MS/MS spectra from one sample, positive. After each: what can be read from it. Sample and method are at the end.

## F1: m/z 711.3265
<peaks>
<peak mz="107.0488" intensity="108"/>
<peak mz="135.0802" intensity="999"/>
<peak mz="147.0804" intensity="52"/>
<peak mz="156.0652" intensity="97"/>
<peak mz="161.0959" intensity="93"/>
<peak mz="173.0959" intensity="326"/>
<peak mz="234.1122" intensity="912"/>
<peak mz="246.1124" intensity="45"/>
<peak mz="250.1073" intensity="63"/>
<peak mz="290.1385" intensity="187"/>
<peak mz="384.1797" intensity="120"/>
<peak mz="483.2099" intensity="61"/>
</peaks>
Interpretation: Best ion formula, uncertain: C41H47N2O9+. Confidence 0.71. Observed at 17.6 min.
Peaks: 107.0488 C7H7O+; 135.0802 C9H11O+; 147.0804 C10H11O+; 156.0652 C7H10NO3+; 161.0959 C11H13O+; 173.0959 C12H13O+; 234.1122 C13H16NO3+; 246.1124 C14H16NO3+; 250.1073 C13H16NO4+; 290.1385 C16H20NO4+; 384.1797 C22H26NO5+; 483.2099 C26H31N2O7+

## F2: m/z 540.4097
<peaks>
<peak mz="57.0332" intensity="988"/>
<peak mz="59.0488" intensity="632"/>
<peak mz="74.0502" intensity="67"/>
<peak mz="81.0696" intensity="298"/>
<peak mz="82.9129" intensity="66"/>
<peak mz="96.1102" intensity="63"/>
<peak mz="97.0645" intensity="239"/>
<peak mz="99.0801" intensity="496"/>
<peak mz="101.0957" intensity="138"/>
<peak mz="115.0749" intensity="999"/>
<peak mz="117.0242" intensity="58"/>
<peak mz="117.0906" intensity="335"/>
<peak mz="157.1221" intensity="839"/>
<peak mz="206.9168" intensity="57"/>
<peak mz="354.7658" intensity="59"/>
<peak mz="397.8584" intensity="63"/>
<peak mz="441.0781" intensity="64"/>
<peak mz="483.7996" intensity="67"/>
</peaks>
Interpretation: C27H58NO9+; most likely C27H54O9 as [M+NH4]+. No structure assigned. Confidence 0.89. Observed at 17.7 min.
Peaks: 57.0332 C3H5O+; 59.0488 C3H7O+; 81.0696 C6H9+; 97.0645 C6H9O+; 99.0801 C6H11O+; 101.0957 C6H13O+; 115.0749 C6H11O2+; 117.0906 C6H13O2+; 157.1221 C9H17O2+
Possible structures for C27H54O9 [M+NH4]+ (probability): C=CCOCC(C)OCC(C)OCC(C)OCC(C)OCC(C)OCC(C)OCC(C)OCC(C)O (in silico) (0.19); C=CCOC(C)COC(C)COC(C)COC(C)COC(C)COC(C)COC(C)COC(C)CO (in silico) (0.03); something else (0.78)

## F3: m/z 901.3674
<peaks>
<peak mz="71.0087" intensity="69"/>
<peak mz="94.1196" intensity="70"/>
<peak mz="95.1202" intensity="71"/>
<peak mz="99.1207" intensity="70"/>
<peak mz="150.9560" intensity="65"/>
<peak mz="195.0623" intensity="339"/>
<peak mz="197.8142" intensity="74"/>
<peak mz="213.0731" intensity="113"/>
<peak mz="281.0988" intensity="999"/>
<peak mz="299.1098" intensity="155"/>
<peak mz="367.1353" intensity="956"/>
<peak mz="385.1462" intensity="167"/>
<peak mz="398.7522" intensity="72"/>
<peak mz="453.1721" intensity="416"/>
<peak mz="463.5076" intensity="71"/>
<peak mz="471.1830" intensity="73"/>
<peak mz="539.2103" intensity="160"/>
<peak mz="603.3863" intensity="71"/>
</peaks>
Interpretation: [M+Na]+ of C40H62O21, probably CC(O)CC(=O)OC(C)CC(=O)OC(C)CC(=O)OC(C)CC(=O)OC(C)CC(=O)OC(C)CC(=O)OC(C)CC(=O)OC(C)CC(=O)OC(C)CC(=O)OC(C)CC(=O)O. Confidence 0.75. Observed at 17.7 min.
Peaks: 195.0623 C8H12NaO4+; 213.0731 C8H14NaO5+; 281.0988 C12H18NaO6+; 299.1098 C12H20NaO7+; 367.1353 C16H24NaO8+; 385.1462 C16H26NaO9+; 453.1721 C20H30NaO10+; 471.1830 C20H32NaO11+
Possible structures for C40H62O21 [M+Na]+ (probability): CC(O)CC(=O)OC(C)CC(=O)OC(C)CC(=O)OC(C)CC(=O)OC(C)CC(=O)OC(C)CC(=O)OC(C)CC(=O)OC(C)CC(=O)OC(C)CC(=O)OC(C)CC(=O)O (0.75); something else (0.25)

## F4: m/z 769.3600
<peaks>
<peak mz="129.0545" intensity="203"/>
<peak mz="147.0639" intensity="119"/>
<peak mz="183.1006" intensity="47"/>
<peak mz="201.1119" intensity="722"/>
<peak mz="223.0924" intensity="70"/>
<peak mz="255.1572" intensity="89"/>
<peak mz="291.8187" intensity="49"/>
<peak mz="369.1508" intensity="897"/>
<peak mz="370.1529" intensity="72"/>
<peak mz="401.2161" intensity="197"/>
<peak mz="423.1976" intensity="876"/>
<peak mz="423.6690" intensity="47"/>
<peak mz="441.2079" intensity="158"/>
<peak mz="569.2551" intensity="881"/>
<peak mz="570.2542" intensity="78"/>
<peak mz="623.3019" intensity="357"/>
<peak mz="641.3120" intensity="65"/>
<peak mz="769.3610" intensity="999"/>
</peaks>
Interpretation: C36H58NaO16+; most likely C36H58O16 as [M+Na]+. No structure assigned. Another ion of the same compound would help confirm this. Confidence 0.73. Observed at 17.8 min.
Peaks: 129.0545 C6H9O3+; 147.0639 C6H11O4+; 183.1006 C10H15O3+; 201.1119 C10H17O4+; 369.1508 C16H26NaO8+; 401.2161 C20H33O8+; 423.1976 C20H32NaO8+; 441.2079 C20H34NaO9+; 569.2551 C26H42NaO12+; 623.3019 C30H48NaO12+; 641.3120 C30H50NaO13+; 769.3610 C36H58NaO16+ precursor

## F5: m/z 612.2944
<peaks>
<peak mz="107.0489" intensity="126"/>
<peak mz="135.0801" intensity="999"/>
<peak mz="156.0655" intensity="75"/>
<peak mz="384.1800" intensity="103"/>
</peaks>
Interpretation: C37H42NO7+; most likely C37H41NO7 as [M+H]+. No structure assigned. Confidence 0.84. Observed at 17.9 min.
Peaks: 107.0489 C7H7O+; 135.0801 C9H11O+; 156.0655 C7H10NO3+; 384.1800 C22H26NO5+

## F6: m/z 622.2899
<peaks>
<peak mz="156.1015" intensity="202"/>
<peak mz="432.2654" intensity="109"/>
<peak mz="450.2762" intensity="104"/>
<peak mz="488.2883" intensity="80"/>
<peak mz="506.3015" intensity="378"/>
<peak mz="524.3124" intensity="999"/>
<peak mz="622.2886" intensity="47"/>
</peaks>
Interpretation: Candidate ion formulas, none certain: C33H46NNaO7P+ 0.24. Losses from the precursor: H3PO4 to 524.3124. By mass alone: 156.1015 C8H14NO2+. Observed at 18.1 min.

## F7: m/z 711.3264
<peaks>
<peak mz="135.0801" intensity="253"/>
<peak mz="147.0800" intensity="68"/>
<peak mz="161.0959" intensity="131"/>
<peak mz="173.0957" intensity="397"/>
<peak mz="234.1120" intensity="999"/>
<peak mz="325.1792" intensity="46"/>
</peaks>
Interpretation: Best ion formula, uncertain: C41H47N2O9+. Confidence 0.71. Observed at 18.2 min.
Peaks: 135.0801 C9H11O+; 147.0800 C10H11O+; 161.0959 C11H13O+; 173.0957 C12H13O+; 234.1120 C13H16NO3+; 325.1792 C21H25O3+

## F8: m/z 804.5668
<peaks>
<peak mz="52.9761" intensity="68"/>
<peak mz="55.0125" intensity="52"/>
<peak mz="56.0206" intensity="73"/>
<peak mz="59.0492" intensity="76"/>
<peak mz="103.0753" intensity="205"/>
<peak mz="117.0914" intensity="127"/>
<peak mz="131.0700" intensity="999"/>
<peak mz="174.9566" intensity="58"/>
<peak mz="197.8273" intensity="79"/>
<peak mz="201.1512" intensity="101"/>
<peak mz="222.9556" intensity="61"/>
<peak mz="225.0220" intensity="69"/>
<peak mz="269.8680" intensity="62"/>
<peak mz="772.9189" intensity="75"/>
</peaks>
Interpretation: Best ion formula, uncertain: C39H82NO15+. Confidence 0.66. Observed at 18.3 min.
Peaks: 59.0492 C3H7O+; 103.0753 C5H11O2+; 117.0914 C6H13O2+; 131.0700 C6H11O3+; 201.1512 C14H19N+•; 222.9556 CH3O13+
Possible structures for C39H78O15 [M+NH4]+ (probability): CC(O)COC(C)COC(C)COC(C)COC(C)COC(C)COC(C)COC(C)COC(C)COC(C)COC(C)COC(C)COCCC(=O)O (0.08); CC(O)COC(C)COC(C)COC(C)COC(C)COC(C)COC(C)COC(C)COC(C)COC(C)COC(C)COC(C)COC(C)C(=O)O (in silico) (0.06); something else (0.86)

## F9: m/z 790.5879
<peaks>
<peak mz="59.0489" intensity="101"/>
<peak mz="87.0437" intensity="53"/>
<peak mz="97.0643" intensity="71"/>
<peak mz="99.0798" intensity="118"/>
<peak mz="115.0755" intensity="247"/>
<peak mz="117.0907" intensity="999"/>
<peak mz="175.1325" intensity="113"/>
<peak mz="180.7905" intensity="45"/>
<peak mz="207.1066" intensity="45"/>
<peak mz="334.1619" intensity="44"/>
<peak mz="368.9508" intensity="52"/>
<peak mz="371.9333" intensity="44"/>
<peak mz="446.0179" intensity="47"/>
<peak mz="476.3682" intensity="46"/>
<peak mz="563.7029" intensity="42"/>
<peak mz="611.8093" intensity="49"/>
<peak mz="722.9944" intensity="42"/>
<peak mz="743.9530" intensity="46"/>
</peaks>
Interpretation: [M+NH4]+ of C39H80O14, probably CC(O)COC(C)COC(C)COC(C)COC(C)COC(C)COC(C)COC(C)COC(C)COC(C)COC(C)COC(C)COC(C)CO. Likely class: Organooxygen compounds. Confidence 0.74. Observed at 18.3 min.
Peaks: 59.0489 C3H7O+; 87.0437 C4H7O2+; 97.0643 C6H9O+; 99.0798 C6H11O+; 115.0755 C6H11O2+; 117.0907 C6H13O2+; 175.1325 C9H19O3+
Possible structures for C39H80O14 [M+NH4]+ (probability): CC(O)COC(C)COC(C)COC(C)COC(C)COC(C)COC(C)COC(C)COC(C)COC(C)COC(C)COC(C)COC(C)CO (0.74); something else (0.26)

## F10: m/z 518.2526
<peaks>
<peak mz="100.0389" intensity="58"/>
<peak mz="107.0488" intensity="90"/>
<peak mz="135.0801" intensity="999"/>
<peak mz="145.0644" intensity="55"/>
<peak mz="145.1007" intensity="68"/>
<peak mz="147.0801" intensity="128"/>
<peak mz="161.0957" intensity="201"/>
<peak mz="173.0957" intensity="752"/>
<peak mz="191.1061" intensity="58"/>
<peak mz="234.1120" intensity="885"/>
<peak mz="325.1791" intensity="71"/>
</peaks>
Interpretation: Best ion formula, uncertain: C31H36NO6+. Confidence 0.58. Observed at 18.4 min.
Peaks: 100.0389 C4H6NO2+; 107.0488 C7H7O+; 135.0801 C9H11O+; 145.0644 C10H9O+; 145.1007 C11H13+; 147.0801 C10H11O+; 161.0957 C11H13O+; 173.0957 C12H13O+; 191.1061 C12H15O2+; 234.1120 C13H16NO3+; 325.1791 C21H25O3+
Possible structures for C31H35NO6 [M+H]+ (probability): C=CCc1ccccc1OCC(O)COc1ccc(C(C)(C)c2ccc(OCC3CNC(=O)O3)cc2)cc1 (in silico) (0.13); something else (0.87)

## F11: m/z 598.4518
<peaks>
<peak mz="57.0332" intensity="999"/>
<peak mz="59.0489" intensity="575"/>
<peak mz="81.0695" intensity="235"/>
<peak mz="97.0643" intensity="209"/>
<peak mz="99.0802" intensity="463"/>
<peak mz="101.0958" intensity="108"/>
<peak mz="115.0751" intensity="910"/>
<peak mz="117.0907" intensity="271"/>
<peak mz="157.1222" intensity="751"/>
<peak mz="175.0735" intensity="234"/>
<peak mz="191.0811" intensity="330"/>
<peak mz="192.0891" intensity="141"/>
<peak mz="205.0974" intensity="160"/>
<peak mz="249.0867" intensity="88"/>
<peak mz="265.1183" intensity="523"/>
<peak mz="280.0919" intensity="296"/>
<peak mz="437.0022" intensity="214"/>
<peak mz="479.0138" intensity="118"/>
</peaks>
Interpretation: Best ion formula, uncertain: C30H64NO10+. Confidence 0.58. Observed at 18.4 min.
Peaks: 57.0332 C3H5O+; 59.0489 C3H7O+; 81.0695 C6H9+; 97.0643 C6H9O+; 99.0802 C6H11O+; 101.0958 C6H13O+; 115.0751 C6H11O2+; 117.0907 C6H13O2+; 157.1222 C9H17O2+

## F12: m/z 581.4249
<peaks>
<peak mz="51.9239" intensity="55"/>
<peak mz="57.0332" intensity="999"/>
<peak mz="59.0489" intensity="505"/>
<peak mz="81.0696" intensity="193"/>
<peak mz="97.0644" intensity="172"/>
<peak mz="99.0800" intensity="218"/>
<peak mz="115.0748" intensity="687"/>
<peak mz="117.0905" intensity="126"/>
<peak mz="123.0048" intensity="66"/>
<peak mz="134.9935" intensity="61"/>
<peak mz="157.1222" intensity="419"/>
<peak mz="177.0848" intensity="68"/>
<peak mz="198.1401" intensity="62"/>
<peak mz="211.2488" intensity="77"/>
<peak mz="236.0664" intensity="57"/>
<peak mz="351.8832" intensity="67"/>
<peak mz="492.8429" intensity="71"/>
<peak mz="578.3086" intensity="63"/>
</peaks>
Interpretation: C30H61O10+; most likely C30H60O10 as [M+H]+. No structure assigned. Likely class: Organooxygen compounds. Confidence 0.73. Observed at 18.5 min.
Peaks: 57.0332 C3H5O+; 59.0489 C3H7O+; 81.0696 C6H9+; 97.0644 C6H9O+; 99.0800 C6H11O+; 115.0748 C6H11O2+; 117.0905 C6H13O2+; 157.1222 C9H17O2+
Possible structures (probability): C=CCOCC(C)OCC(C)OCC(C)OCC(C)OCC(C)OCC(C)OCC(C)OCC(C)OCC(C)O as [M+H]+ (in silico) (0.09); PPG (10), CC(O)COC(C)COC(C)COC(C)COC(C)COC(C)COC(C)COC(C)COC(C)COC(C)CO as [M+H-H2O]+ (0.09); C=CCOC(C)COC(C)COC(C)COC(C)COC(C)COC(C)COC(C)COC(C)COC(C)CO as [M+H]+ (in silico) (0.05); C=CCOCC(C)OCC(C)OCC(C)OCC(C)O as [2M+H]+ (0.05); something else (0.72)

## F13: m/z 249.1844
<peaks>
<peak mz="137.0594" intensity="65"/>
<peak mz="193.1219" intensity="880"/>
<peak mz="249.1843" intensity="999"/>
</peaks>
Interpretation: [M+H]+ of C16H24O2, probably 3',5'-Bis(tert-butyl)-4'-hydroxyacetophenone, CC(=O)c1cc(C(C)(C)C)c(O)c(C(C)(C)C)c1. Confidence 0.85. Observed at 18.5 min.
Peaks: 137.0594 C8H9O2+; 193.1219 C12H17O2+ (*c1cc(C(C)=O)cc(C(C)(C)C)c1O); 249.1843 C16H25O2+ precursor
Possible structures for C16H24O2 [M+H]+ (probability): 3',5'-Bis(tert-butyl)-4'-hydroxyacetophenone, CC(=O)c1cc(C(C)(C)C)c(O)c(C(C)(C)C)c1 (0.85); 1-(3,5-dibutyl-4-hydroxyphenyl)ethanone, CCCCc1cc(C(C)=O)cc(CCCC)c1O (0.04); something else (0.11)

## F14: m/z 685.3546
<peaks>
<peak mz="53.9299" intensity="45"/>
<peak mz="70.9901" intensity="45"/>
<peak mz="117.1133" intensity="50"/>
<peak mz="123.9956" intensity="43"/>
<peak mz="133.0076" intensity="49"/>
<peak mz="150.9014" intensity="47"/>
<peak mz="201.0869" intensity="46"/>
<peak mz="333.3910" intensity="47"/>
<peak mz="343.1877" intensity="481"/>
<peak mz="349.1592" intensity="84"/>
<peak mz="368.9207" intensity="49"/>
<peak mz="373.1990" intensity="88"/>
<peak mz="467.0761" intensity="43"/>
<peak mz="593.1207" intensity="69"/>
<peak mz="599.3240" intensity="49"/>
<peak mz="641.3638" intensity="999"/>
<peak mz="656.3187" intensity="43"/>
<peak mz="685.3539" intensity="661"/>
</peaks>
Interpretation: C36H54NaO11+; most likely C36H54O11 as [M+Na]+. No structure assigned. This scan alone may not settle the call. Confidence 0.76. Observed at 18.7 min.
Peaks: 343.1877 C19H28NaO4+; 373.1990 C22H29O5+; 641.3638 C35H54NaO9+ loss of CO2; 685.3539 C36H54NaO11+ precursor

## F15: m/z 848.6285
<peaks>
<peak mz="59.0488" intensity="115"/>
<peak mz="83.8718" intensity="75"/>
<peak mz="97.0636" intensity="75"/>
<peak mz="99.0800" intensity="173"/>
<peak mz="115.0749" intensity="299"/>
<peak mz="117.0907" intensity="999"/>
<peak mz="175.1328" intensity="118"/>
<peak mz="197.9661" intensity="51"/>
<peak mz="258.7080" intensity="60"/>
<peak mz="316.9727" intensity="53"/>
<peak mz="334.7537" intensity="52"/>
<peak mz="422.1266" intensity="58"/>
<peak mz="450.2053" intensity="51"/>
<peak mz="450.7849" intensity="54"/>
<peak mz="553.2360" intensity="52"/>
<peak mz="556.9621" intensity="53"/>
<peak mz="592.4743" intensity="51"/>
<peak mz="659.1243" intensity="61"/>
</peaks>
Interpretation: [M+NH4]+ of C42H86O15, probably CC(O)COC(C)COC(C)COC(C)COC(C)COC(C)COC(C)COC(C)COC(C)COC(C)COC(C)COC(C)COC(C)COC(C)CO. Confidence 0.71. Observed at 18.8 min.
Peaks: 59.0488 C3H7O+; 97.0636 C6H9O+; 99.0800 C6H11O+; 115.0749 C6H11O2+; 117.0907 C6H13O2+; 175.1328 C9H19O3+
Possible structures for C42H86O15 [M+NH4]+ (probability): CC(O)COC(C)COC(C)COC(C)COC(C)COC(C)COC(C)COC(C)COC(C)COC(C)COC(C)COC(C)COC(C)COC(C)CO (0.71); something else (0.29)

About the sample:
Source given for the study: environmental samples
Mass spectrometer: Q Exactive
Preparation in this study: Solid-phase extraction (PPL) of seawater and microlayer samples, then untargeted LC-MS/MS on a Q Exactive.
Material: sea surface microlayer
Extract: solid-phase extraction (PPL)
Setting: seaspray mesocosm
Project: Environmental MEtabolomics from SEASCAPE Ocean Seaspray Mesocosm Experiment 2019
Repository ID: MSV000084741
